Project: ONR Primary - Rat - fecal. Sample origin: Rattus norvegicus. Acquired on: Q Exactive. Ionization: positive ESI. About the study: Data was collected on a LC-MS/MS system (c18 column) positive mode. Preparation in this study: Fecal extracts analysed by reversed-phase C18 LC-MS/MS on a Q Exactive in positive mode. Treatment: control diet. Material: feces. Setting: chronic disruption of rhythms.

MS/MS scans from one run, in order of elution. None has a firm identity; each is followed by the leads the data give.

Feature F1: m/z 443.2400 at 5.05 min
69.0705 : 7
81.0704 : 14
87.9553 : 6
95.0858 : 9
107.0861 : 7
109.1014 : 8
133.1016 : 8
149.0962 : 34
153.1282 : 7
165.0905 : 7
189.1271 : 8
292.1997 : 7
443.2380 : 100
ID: Likely formula C24H36O6 ([M+Na]+, ion C24H36NaO6+). A better scan would help confirm this. (p = 0.79).
Annotated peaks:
69.0705 = C5H9+
81.0704 = C6H9+
95.0858 = C7H11+
107.0861 = C8H11+
109.1014 = C8H13+
133.1016 = C10H13+
149.0962 = C10H13O+
153.1282 = C10H17O+
165.0905 = C10H13O2+
189.1271 = C13H17O+
443.2380 = C24H36NaO6+ precursor

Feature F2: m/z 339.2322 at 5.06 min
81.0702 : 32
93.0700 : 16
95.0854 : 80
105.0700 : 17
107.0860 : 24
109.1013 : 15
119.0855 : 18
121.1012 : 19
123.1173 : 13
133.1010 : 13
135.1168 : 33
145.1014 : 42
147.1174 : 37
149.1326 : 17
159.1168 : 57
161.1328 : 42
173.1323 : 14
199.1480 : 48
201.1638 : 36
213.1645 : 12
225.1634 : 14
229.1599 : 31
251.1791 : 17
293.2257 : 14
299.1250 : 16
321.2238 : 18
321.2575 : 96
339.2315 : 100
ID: Fragments with one fitting formula: 173.1323 C13H17+, 161.1328 C12H17+, 159.1168 C12H15+, 149.1326 C11H17+, 147.1174 C11H15+, 145.1014 C11H13+, 135.1168 C10H15+, 133.1010 C10H13+, 123.1173 C9H15+, 121.1012 C9H13+, 119.0855 C9H11+, 109.1013 C8H13+, 107.0860 C8H11+, 105.0700 C8H9+, 95.0854 C7H11+, 93.0700 C7H9+, 81.0702 C6H9+.

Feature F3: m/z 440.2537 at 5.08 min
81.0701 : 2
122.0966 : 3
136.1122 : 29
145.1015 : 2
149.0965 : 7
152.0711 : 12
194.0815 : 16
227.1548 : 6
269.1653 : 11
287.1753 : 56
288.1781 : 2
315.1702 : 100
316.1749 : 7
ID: Tentative formulas, best first: C25H34N3O4+ 0.70. If right, neutral C25H33N3O4, [M+H]+. Under C25H34N3O4+: fragment formulas: 315.1702 C18H23N2O3+, 287.1753 C17H23N2O2+, 269.1653 C17H21N2O+, 227.1548 C15H19N2+, 194.0815 C10H12NO3+, 152.0711 C8H10NO2+, 149.0965 C10H13O+, 136.1122 C9H14N+.

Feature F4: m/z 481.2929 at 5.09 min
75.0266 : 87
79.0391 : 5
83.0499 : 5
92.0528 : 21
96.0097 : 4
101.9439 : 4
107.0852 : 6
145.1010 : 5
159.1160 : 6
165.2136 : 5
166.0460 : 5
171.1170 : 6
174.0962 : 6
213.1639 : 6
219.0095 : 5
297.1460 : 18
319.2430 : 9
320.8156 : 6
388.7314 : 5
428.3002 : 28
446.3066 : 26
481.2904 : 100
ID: Fragments with one fitting formula: 171.1170 C13H15+, 145.1010 C11H13+, 107.0852 C8H11+, 79.0391 C2H7O3+.

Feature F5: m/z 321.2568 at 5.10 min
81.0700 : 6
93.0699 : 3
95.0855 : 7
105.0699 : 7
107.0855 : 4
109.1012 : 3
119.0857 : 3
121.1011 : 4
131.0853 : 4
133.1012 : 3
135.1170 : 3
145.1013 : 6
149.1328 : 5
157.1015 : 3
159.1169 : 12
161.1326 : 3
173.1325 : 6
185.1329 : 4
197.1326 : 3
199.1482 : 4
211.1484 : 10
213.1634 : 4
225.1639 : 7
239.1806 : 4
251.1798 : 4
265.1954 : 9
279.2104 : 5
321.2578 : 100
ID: Best ion formula, uncertain: C24H33+. A better scan would help confirm this. (p = 0.85).
Annotated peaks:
81.0700 = C6H9+
93.0699 = C7H9+
95.0855 = C7H11+
105.0699 = C8H9+
107.0855 = C8H11+
109.1012 = C8H13+
119.0857 = C9H11+
121.1011 = C9H13+
131.0853 = C10H11+ (C14H22 lost)
133.1012 = C10H13+ (C14H20 lost)
135.1170 = C10H15+ (C14H18 lost)
145.1013 = C11H13+ (C13H20 lost)
149.1328 = C11H17+ (C13H16 lost)
157.1015 = C12H13+ (C12H20 lost)
159.1169 = C12H15+ (C12H18 lost)
161.1326 = C12H17+ (C12H16 lost)
173.1325 = C13H17+ (C11H16 lost)
185.1329 = C14H17+ (C10H16 lost)
197.1326 = C15H17+ (C9H16 lost)
199.1482 = C15H19+ (C9H14 lost)
211.1484 = C16H19+ (C8H14 lost)
213.1634 = C16H21+ (C8H12 lost)
225.1639 = C17H21+ (C7H12 lost)
239.1806 = C18H23+ (C6H10 lost)
251.1798 = C19H23+ (C5H10 lost)
265.1954 = C20H25+ (C4H8 lost)
279.2104 = C21H27+ (C3H6 lost)
321.2578 = C24H33+ precursor
Possible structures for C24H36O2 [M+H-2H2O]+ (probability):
CC12CCC(O)CC1=CC(O)C1C2CCC2(C)C(C3=CCCC3)CCC12 (26%)
CC#CC(C)(O)C1CCC2C3CC=C4CC(O)CCC4(C)C3CCC21C (5%)
CC12CCC(C3=CCCC3)CC1=CC(O)C1C2CCC2(C)C(O)CCC12 (5%)
C=CCC1(O)CC2C3CC=C4CC(O)CCC4(C)C3CCC2(C)C1=CC (3%)
something else (61%)

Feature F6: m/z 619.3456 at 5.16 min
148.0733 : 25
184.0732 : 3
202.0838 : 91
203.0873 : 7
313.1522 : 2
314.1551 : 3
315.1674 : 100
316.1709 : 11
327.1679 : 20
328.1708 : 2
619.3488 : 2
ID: [M+Na]+ of C33H48N4O6, probably Stercobilinogen, CCC1C(=O)NC(Cc2[nH]c(Cc3[nH]c(CC4NC(=O)C(C)C4CC)c(C)c3CCC(=O)O)c(CCC(=O)O)c2C)C1C. (p = 0.77).
Annotated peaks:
148.0733 = C7H11NNaO+
202.0838 = C10H13NNaO2+
327.1679 = C17H24N2NaO3+
619.3488 = C33H48N4NaO6+ precursor
Possible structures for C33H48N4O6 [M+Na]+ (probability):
Stercobilinogen, CCC1C(=O)NC(Cc2[nH]c(Cc3[nH]c(CC4NC(=O)C(C)C4CC)c(C)c3CCC(=O)O)c(CCC(=O)O)c2C)C1C (77%)
something else (23%)

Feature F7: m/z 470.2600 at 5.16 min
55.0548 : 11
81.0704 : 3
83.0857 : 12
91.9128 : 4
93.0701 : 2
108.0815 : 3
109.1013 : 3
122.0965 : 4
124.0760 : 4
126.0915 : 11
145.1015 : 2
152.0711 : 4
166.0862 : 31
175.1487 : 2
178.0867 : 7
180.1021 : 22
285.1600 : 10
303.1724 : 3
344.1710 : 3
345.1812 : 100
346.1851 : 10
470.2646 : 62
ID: Fragments with one fitting formula: 126.0915 C7H12NO+, 83.0857 C6H11+, 55.0548 C4H7+.

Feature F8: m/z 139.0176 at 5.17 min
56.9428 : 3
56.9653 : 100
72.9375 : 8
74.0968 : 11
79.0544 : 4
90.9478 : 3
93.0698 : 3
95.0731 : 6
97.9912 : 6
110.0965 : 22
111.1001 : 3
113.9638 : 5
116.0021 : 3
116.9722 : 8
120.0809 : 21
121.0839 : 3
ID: Reads as inorganic or metal-containing ion. (p = 0.80)

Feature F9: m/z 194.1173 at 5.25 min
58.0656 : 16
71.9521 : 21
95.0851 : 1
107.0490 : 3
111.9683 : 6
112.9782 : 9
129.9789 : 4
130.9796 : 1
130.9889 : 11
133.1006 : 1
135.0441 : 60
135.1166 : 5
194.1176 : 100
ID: Likely formula C11H16NO2 ([M]+, ion C11H16NO2+). (p = 0.81).
Annotated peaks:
58.0656 = C3H8N+ (C8H8O2 lost)
107.0490 = C7H7O+ (C4H9NO lost)
135.0441 = C8H7O2+ (C3H9N lost)
135.1166 = C10H15+ (CHNO2 lost)
194.1176 = C11H16NO2+ precursor
Possible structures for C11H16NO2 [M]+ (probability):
(4-carboxyphenyl)methyl-trimethylazanium, C[N+](C)(C)Cc1ccc(C(=O)O)cc1 (48%)
(3-carboxyphenyl)methyl-trimethylazanium, C[N+](C)(C)Cc1cccc(C(=O)O)c1 (3%)
something else (49%)

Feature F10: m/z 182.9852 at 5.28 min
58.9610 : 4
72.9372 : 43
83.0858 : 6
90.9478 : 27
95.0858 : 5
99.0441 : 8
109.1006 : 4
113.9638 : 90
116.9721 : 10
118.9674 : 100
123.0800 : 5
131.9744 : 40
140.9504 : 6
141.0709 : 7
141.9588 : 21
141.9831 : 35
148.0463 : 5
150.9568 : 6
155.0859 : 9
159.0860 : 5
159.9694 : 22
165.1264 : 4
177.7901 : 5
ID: Reads as inorganic or metal-containing ion. (p = 0.80)

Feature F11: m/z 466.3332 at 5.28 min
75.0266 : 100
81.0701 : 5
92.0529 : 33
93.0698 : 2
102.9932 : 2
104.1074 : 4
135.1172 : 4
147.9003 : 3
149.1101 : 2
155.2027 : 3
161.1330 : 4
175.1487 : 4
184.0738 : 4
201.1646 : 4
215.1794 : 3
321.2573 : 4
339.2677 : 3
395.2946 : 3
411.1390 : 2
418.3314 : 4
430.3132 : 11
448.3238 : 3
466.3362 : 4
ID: [M+H]+ of C27H47NO3S; a weak lead is CSCCNC(=O)CCC(C)C1CCC2C3C(O)CC4CC(O)CCC4(C)C3CCC12C or something close to it. (p = 0.51).
Annotated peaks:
75.0266 = C3H7S+
81.0701 = C6H9+
92.0529 = C3H10NS+
418.3314 = C26H44NO3+ (CH4S lost)
430.3132 = C27H44NOS+ (2 H2O lost)
466.3362 = C27H48NO3S+ precursor
Possible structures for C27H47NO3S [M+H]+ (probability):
CSCCNC(=O)CCC(C)C1CCC2C3C(O)CC4CC(O)CCC4(C)C3CCC12C (20%)
CSCCNC(=O)CCC(C)C1CCC2C3CCC4CC(O)CCC4(C)C3CC(O)C12C (8%)
CSCCNC(=O)CCC(C)C1CCC2C3CC(O)C4CC(O)CCC4(C)C3CCC12C (in silico) (5%)
something else (67%)

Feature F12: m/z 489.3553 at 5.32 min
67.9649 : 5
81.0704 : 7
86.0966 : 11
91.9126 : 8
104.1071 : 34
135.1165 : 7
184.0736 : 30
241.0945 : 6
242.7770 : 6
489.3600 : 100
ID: Fragments with one fitting formula: 135.1165 C10H15+, 104.1071 C5H14NO+, 86.0966 C5H12N+, 81.0704 C6H9+.

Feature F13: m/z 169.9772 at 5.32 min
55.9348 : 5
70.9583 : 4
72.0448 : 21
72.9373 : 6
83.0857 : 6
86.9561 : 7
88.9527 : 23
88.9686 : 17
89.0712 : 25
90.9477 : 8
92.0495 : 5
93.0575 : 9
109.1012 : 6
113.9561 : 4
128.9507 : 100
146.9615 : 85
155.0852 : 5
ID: Reads as inorganic or metal-containing ion. (p = 0.80)

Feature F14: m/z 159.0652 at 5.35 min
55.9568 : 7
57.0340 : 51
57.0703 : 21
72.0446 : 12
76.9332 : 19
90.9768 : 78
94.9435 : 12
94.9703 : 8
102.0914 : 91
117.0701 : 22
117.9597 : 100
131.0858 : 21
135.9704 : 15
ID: Best ion formula, uncertain: C7H11O4+.

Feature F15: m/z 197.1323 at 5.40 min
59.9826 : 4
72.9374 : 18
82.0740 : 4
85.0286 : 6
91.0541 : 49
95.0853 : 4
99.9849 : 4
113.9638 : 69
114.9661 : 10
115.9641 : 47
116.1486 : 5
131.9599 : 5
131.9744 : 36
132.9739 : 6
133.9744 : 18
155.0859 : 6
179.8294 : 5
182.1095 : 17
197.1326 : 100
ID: Best ion formula, uncertain: C15H17+. A better scan would help confirm this. Some main peaks are unassigned, so the spectrum may be mixed.
